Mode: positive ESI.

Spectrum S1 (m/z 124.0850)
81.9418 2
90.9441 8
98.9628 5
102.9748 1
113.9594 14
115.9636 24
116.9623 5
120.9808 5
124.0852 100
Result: Reads as inorganic or metal-containing ion. This scan alone may not settle the call. (p = 0.74). RT 597 s.

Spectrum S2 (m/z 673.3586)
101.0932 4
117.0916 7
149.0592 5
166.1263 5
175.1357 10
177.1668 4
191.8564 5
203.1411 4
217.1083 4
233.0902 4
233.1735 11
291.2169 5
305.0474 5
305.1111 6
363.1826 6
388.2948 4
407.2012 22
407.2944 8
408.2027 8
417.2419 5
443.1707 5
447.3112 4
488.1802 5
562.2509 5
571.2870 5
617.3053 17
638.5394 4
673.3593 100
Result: Candidate ion formulas, none certain: C41H50N2NaO5+, score 0.29. RT 481 s.

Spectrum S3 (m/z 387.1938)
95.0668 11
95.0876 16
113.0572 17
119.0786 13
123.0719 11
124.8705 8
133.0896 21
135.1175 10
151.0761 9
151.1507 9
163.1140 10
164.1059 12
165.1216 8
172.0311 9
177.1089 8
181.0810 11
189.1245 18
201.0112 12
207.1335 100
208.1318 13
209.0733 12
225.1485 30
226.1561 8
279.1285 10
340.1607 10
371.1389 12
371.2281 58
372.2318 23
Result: Precursor loses C6H12O6 to 207.1335. Low-mass fragments fit 135.1175 C10H15+. RT 145 s.

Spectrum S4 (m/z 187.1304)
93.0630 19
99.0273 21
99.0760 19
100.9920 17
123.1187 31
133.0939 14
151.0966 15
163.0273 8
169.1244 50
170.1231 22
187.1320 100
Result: Composition C10H19O3+; not identified further. This scan alone may not settle the call. Much of the strong signal is not assigned to this ion. RT 213 s.

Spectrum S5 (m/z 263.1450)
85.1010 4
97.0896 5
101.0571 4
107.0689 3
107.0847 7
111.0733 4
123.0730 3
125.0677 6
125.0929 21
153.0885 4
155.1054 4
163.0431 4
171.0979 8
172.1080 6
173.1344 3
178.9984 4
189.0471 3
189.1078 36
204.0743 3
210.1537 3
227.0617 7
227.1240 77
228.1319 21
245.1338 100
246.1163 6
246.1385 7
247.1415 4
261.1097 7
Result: Tentative composition C12H23O6+. This scan alone may not settle the call. RT 179 s.

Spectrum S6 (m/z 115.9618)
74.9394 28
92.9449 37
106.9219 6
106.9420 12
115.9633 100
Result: Reads as inorganic or metal-containing ion. This scan alone may not settle the call. (p = 0.77). RT 597 s.

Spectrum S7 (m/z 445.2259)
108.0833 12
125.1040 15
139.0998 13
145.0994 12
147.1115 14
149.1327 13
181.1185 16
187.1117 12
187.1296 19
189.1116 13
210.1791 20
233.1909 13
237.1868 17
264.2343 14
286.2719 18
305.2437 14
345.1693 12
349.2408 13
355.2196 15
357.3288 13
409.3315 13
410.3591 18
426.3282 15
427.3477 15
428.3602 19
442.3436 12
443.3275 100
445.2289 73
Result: Low-mass fragments fit 147.1115 C6H15N2O2+. RT 462 s.

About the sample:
Organism: Homo sapiens
MS platform: maXis
Material: skin swab
Treatment: decomposition of donor body outdoors
Method: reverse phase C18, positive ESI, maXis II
Extract: 80% methanol
Clinical group: deceased
Study: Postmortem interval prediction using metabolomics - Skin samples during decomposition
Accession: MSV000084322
